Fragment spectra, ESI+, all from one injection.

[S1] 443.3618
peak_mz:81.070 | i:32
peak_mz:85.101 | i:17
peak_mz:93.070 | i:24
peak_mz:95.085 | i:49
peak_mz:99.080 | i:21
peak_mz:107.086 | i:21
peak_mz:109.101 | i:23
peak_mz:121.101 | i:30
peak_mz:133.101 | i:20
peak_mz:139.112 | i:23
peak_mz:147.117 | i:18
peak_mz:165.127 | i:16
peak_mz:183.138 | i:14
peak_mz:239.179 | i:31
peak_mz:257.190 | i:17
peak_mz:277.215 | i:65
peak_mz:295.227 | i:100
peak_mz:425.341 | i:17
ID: Low-mass fragments fit 139.112 C9H15O+, 121.101 C9H13+, 109.101 C8H13+, 107.086 C8H11+, 99.080 C6H11O+, 95.085 C7H11+, 93.070 C7H9+, 81.070 C6H9+. No confident formula. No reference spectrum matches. Retention time: 7.2 min.

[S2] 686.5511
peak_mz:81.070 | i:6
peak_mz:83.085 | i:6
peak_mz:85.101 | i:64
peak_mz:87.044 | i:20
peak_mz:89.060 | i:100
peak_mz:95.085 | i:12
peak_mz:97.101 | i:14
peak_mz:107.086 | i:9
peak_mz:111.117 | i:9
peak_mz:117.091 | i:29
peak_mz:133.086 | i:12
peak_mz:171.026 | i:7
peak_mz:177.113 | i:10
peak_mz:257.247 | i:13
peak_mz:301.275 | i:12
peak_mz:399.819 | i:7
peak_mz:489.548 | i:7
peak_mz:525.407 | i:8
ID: Low-mass fragments fit 133.086 C6H13O3+, 117.091 C6H13O2+, 107.086 C8H11+, 97.101 C7H13+, 95.085 C7H11+, 89.060 C4H9O2+, 87.044 C4H7O2+, 85.101 C6H13+. Often a marker: 89.060 (polyethylene glycol unit); isomers are possible. No confident formula. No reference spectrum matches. Retention time: 7.2 min.

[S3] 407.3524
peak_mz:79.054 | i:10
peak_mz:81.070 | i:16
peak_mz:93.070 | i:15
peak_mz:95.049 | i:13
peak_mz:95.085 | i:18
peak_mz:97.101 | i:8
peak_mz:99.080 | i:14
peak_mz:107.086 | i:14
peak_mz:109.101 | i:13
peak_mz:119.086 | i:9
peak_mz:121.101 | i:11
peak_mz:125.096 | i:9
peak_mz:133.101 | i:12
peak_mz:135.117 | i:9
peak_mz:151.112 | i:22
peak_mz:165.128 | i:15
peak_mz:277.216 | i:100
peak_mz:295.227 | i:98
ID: Peaks explained: 295.227 C18H31O3+, 277.216 C18H29O2+, 151.112 C10H15O+, 95.085 C7H11+. Tentative composition C26H47O3+. Retention time: 7.3 min.
Structure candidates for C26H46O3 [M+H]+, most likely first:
  2-ethylhexyl 9-(5-pentylfuran-2-yl)nonanoate, CCCCCc1ccc(CCCCCCCCC(=O)OCC(CC)CCCC)o1, p=10%
  2-ethylhexyl 8-(5-hexylfuran-2-yl)octanoate, CCCCCCc1ccc(CCCCCCCC(=O)OCC(CC)CCCC)o1, p=7%
  not listed, p=83%

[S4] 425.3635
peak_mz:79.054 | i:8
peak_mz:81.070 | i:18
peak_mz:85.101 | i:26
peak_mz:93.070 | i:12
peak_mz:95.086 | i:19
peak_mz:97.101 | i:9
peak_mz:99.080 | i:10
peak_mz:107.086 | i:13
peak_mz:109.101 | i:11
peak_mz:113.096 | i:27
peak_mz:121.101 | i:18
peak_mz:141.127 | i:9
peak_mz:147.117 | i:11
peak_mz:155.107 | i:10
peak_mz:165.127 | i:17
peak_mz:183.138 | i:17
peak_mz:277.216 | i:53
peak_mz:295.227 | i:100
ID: Formula candidates: C26H49O4+ 0.88. The first would be C26H48O4 as [M+H]+. Under C26H49O4+: fragments: 295.227 C18H31O3+, 121.101 C9H13+, 113.096 C7H13O+, 95.086 C7H11+, 85.101 C6H13+, 81.070 C6H9+. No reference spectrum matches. Retention time: 7.3 min.

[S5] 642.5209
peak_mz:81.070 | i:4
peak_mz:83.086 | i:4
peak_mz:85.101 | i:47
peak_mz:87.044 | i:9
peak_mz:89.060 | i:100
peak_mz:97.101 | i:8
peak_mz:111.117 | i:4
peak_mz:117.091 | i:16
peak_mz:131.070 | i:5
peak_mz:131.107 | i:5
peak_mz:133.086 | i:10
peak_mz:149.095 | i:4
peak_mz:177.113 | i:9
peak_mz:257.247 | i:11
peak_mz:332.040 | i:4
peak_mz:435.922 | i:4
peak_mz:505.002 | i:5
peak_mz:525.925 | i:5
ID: Low-mass fragments fit 133.086 C6H13O3+, 131.107 C7H15O2+, 117.091 C6H13O2+, 97.101 C7H13+, 89.060 C4H9O2+, 87.044 C4H7O2+, 85.101 C6H13+. Often a marker: 89.060 (polyethylene glycol unit); isomers are possible. No confident formula. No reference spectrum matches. Retention time: 7.3 min.

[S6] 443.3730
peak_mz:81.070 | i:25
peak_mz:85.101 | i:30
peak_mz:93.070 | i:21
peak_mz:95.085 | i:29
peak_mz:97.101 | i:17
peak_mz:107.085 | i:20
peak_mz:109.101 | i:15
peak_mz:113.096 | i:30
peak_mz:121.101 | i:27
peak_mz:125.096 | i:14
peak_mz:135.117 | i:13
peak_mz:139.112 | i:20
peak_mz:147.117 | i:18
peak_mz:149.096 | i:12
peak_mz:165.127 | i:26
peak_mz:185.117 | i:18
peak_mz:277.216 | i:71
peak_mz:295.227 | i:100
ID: Formula candidates: C26H51O5+ 0.55. The first would be C26H50O5 as [M+H]+. Under C26H51O5+: fragments: 165.127 C11H17O+, 121.101 C9H13+, 113.096 C7H13O+, 95.085 C7H11+, 85.101 C6H13+, 81.070 C6H9+. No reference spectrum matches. Retention time: 7.3 min.

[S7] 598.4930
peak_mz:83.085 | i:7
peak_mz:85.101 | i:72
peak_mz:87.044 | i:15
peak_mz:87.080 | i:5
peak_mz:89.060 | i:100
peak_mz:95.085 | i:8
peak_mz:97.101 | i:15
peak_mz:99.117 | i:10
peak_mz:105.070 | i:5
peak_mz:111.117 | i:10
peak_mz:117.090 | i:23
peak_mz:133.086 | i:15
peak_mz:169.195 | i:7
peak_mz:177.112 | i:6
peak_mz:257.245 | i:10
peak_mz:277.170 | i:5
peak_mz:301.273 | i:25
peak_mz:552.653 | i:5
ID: Low-mass fragments fit 133.086 C6H13O3+, 111.117 C8H15+, 99.117 C7H15+, 97.101 C7H13+, 95.085 C7H11+, 89.060 C4H9O2+, 87.044 C4H7O2+, 85.101 C6H13+. Often a marker: 133.086 (polyethylene glycol unit), 89.060 (polyethylene glycol unit); isomers are possible. No confident formula. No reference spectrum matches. Retention time: 7.3 min.

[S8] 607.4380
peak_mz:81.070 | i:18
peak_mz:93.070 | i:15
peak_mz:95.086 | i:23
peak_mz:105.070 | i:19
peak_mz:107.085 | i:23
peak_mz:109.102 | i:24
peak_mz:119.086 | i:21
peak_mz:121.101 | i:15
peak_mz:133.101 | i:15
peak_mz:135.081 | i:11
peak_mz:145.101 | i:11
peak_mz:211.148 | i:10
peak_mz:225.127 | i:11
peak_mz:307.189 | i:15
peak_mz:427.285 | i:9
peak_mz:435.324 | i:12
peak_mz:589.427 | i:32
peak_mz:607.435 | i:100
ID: Mass differences fit H2O to 589.427. Composition C39H59O5+; not identified further. A better scan would help confirm this. Retention time: 7.3 min.

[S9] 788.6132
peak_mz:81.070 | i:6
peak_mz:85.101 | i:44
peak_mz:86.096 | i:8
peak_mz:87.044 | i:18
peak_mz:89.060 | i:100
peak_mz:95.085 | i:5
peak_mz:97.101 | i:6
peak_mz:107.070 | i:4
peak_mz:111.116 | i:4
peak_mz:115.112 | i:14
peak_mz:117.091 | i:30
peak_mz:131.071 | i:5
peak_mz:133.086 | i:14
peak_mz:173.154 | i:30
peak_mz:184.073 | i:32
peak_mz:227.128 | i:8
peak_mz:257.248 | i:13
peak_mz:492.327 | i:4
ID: Low-mass fragments fit 173.154 C10H21O2+, 133.086 C6H13O3+, 117.091 C6H13O2+, 115.112 C7H15O+, 89.060 C4H9O2+, 87.044 C4H7O2+, 86.096 C5H12N+, 85.101 C6H13+. Often a marker: 89.060 (polyethylene glycol unit); isomers are possible. No confident formula. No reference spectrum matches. Retention time: 7.3 min.

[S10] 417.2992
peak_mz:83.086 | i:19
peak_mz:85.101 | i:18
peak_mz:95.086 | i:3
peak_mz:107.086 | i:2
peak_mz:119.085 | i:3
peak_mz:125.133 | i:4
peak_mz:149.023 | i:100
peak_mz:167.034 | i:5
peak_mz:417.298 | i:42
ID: Ion C26H41O4+, likely [M+H]+ of C26H40O4; structure open. Retention time: 7.3 min.
Structure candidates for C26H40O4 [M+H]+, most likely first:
  CCCCCC=CCCOC(=O)c1ccccc1C(=O)OCCCCCCCCC (in silico), p=13%
  not listed, p=87%

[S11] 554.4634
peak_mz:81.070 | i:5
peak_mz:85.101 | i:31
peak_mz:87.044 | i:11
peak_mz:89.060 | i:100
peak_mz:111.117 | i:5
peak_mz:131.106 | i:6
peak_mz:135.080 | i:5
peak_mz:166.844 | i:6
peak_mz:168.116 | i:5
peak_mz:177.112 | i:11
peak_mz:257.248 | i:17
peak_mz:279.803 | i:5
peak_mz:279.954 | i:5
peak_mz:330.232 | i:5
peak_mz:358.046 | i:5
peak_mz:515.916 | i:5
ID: Ion C29H64NO8+, likely [M+NH4]+ of C29H60O8; structure open. Class: Organooxygen compounds. Retention time: 7.4 min.
Structure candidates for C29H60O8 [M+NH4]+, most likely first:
  CCCCCCCCCCCCOCCOCCOCCOCCOCCOCCOCCOC(C)C, p=30%
  CCCCCCCCCCCCOCCOCCOCCOCCOCCOCCOCCOCCC (in silico), p=6%
  not listed, p=64%

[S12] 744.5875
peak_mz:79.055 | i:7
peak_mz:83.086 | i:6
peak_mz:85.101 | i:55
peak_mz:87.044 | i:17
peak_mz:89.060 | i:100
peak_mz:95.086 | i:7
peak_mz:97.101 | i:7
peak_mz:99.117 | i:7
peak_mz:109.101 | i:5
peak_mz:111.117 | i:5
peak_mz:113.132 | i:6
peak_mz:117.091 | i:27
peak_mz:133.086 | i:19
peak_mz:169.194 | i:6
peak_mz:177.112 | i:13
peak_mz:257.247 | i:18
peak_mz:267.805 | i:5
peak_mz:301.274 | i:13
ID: Low-mass fragments fit 133.086 C6H13O3+, 117.091 C6H13O2+, 99.117 C7H15+, 97.101 C7H13+, 95.086 C7H11+, 89.060 C4H9O2+, 87.044 C4H7O2+, 85.101 C6H13+. Often a marker: 133.086 (polyethylene glycol unit), 89.060 (polyethylene glycol unit); isomers are possible. No confident formula. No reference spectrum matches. Retention time: 7.4 min.

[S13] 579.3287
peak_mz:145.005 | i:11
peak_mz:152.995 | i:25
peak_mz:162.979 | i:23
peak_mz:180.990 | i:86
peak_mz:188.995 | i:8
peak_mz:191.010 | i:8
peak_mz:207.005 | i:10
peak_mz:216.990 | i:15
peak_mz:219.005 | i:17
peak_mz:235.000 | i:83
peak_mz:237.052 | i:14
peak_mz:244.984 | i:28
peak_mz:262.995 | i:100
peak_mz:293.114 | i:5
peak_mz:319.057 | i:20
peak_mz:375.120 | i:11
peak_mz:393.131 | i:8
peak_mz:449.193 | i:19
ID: Tentative composition C28H52O10P+. Retention time: 7.4 min.

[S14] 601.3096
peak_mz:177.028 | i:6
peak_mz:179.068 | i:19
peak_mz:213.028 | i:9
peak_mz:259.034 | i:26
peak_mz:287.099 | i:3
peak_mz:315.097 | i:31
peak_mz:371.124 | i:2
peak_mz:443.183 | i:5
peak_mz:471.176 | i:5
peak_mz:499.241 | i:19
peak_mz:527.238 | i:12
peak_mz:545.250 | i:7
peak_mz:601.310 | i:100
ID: Ion C28H51NaO10P+, likely [M+Na]+ of C28H51O10P; structure open. A better scan would help confirm this. Retention time: 7.4 min.

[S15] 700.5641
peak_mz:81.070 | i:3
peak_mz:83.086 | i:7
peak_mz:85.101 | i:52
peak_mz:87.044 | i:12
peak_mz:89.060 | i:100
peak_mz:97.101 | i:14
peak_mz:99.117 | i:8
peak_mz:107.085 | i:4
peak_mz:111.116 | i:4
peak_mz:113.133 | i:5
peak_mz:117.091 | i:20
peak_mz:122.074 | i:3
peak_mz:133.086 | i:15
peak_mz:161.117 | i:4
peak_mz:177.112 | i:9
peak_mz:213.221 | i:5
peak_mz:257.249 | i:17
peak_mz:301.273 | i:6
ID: Low-mass fragments fit 133.086 C6H13O3+, 117.091 C6H13O2+, 99.117 C7H15+, 97.101 C7H13+, 89.060 C4H9O2+, 87.044 C4H7O2+, 85.101 C6H13+, 83.086 C6H11+. Often a marker: 89.060 (polyethylene glycol unit); isomers are possible. No confident formula. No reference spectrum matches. Retention time: 7.5 min.

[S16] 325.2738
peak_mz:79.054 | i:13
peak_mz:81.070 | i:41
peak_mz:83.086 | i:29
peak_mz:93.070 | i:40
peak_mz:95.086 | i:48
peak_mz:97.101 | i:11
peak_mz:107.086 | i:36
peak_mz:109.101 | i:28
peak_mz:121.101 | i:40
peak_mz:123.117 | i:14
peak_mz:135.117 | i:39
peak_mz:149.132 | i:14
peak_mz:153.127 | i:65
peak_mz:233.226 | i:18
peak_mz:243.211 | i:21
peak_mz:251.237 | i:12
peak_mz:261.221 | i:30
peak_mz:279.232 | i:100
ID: Mass differences fit C2H6O to 279.232. Ion C20H37O3+, likely [M+H]+ of C20H36O3; structure open. Class: Fatty Acyls. Retention time: 7.5 min.

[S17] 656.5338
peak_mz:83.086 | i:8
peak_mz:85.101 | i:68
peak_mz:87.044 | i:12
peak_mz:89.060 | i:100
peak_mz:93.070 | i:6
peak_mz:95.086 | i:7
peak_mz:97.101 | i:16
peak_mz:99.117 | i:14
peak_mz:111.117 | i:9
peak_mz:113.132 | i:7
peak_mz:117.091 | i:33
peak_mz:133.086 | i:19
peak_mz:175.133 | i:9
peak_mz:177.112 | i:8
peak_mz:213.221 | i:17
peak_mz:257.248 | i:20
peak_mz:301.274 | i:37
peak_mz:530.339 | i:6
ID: Peaks explained: 301.274 C18H37O3+, 257.248 C16H33O2+, 117.091 C6H13O2+, 85.101 C6H13+. Ion C34H74NO10+, likely [M+NH4]+ of C34H70O10; structure open. Class: Organooxygen compounds. Retention time: 7.5 min.

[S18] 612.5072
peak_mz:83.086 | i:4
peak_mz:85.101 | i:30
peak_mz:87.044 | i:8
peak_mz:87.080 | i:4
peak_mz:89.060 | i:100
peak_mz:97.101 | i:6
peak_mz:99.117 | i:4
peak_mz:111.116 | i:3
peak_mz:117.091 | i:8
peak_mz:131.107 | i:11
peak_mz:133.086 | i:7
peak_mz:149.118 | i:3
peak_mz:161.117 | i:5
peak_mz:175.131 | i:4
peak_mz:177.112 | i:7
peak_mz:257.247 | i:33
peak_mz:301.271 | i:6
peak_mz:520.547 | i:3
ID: Tentatively CCCCCCCCCCCCCCCCOCCOCCOCCOCCOCCOCCOCCOCCO or a related isomer (C32H66O9, [M+NH4]+). Class: Organooxygen compounds. Retention time: 7.6 min.

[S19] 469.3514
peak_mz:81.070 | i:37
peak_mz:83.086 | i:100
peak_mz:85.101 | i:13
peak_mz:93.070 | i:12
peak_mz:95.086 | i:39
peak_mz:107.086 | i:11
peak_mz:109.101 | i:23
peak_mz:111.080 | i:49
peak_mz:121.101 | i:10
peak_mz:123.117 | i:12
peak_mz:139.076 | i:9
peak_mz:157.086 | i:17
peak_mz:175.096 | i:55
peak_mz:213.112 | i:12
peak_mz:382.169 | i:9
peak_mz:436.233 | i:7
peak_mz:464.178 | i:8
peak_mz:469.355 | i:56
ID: Assigned ions: 175.096 C8H15O4+, 111.080 C7H11O+, 83.086 C6H11+. Tentative composition C27H49O6+. Retention time: 7.6 min.

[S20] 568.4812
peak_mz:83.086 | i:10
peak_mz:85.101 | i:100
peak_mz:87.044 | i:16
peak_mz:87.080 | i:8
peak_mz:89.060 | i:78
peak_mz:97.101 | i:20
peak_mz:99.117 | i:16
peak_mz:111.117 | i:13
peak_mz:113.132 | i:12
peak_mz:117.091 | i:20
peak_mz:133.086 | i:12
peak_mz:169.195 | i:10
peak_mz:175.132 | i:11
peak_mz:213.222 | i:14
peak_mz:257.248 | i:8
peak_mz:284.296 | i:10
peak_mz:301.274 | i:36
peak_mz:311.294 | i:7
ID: Main product ions: 301.274 C18H37O3+, 117.091 C6H13O2+, 99.117 C7H15+, 97.101 C7H13+, 87.044 C4H7O2+, 85.101 C6H13+. Tentatively CCCCCCCCCCCCOCC(C)OCC(C)OCC(C)OCC(C)OCCOCCOCCO or a related isomer (C30H62O8, [M+NH4]+). Class: Organooxygen compounds. Retention time: 7.6 min.

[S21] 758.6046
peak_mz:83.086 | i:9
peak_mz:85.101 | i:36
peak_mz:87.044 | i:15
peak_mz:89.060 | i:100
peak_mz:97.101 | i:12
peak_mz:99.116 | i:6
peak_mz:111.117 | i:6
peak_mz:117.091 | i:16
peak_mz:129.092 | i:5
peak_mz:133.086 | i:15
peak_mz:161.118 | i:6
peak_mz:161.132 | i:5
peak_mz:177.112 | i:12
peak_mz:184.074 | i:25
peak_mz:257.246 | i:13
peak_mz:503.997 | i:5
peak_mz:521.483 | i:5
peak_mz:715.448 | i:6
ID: Low-mass fragments fit 133.086 C6H13O3+, 117.091 C6H13O2+, 99.116 C7H15+, 97.101 C7H13+, 89.060 C4H9O2+, 87.044 C4H7O2+, 85.101 C6H13+, 83.086 C6H11+. Often a marker: 89.060 (polyethylene glycol unit); isomers are possible. No confident formula. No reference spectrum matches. Retention time: 7.7 min.

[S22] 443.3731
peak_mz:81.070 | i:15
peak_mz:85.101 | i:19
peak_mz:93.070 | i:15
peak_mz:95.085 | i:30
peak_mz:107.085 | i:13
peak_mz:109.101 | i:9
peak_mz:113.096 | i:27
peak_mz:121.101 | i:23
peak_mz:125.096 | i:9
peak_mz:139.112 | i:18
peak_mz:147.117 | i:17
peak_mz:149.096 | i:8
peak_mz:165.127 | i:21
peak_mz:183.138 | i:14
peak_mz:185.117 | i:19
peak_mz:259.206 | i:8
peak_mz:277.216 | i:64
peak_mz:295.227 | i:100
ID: Low-mass fragments fit 165.127 C11H17O+, 147.117 C11H15+, 139.112 C9H15O+, 121.101 C9H13+, 113.096 C7H13O+, 95.085 C7H11+, 85.101 C6H13+, 81.070 C6H9+. Formula candidates: C26H51O5+ 0.32. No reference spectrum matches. Retention time: 7.7 min.

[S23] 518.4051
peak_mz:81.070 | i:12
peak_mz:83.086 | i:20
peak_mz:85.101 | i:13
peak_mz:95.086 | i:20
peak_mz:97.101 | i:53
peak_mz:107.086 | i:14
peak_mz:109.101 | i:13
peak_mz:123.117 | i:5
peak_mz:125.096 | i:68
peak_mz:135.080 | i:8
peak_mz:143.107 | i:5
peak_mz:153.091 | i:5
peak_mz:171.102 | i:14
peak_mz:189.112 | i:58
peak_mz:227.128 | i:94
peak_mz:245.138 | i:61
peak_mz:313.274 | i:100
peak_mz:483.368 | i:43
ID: Mass differences fit H2O + NH3 to 483.368. Peaks explained: 313.274 C19H37O3+, 227.128 C12H19O4+, 125.096 C8H13O+. Tentative composition C28H56NO7+. Retention time: 7.7 min.

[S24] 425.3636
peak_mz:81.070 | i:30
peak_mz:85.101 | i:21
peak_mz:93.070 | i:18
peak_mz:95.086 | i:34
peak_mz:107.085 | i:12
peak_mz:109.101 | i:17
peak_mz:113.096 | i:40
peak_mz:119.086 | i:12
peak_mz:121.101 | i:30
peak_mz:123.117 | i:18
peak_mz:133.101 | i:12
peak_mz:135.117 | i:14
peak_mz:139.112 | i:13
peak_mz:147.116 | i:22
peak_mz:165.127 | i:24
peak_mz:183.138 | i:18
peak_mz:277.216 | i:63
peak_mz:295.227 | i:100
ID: Low-mass fragments fit 165.127 C11H17O+, 147.116 C11H15+, 121.101 C9H13+, 113.096 C7H13O+, 95.086 C7H11+, 93.070 C7H9+, 85.101 C6H13+, 81.070 C6H9+. Formula candidates: C26H49O4+ 0.51. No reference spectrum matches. Retention time: 7.7 min.

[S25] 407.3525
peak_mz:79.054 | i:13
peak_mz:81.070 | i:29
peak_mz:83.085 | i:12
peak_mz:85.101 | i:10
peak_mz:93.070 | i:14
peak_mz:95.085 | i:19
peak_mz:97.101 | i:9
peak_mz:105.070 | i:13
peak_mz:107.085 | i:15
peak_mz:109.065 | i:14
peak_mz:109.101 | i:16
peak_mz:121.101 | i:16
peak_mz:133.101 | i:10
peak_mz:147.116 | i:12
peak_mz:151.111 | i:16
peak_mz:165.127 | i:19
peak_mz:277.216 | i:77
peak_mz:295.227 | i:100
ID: Tentative composition C26H47O3+. Retention time: 7.7 min.
Structure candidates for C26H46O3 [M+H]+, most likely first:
  2-ethylhexyl 9-(5-pentylfuran-2-yl)nonanoate, CCCCCc1ccc(CCCCCCCCC(=O)OCC(CC)CCCC)o1, p=10%
  2-ethylhexyl 8-(5-hexylfuran-2-yl)octanoate, CCCCCCc1ccc(CCCCCCCC(=O)OCC(CC)CCCC)o1, p=7%
  not listed, p=83%

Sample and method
Species named by the depositors: Homo sapiens
Instrument: Q Exactive
This injection: setting: house; material: surface swab; extract: ethanol
Data set: Homechem LCMS data
MassIVE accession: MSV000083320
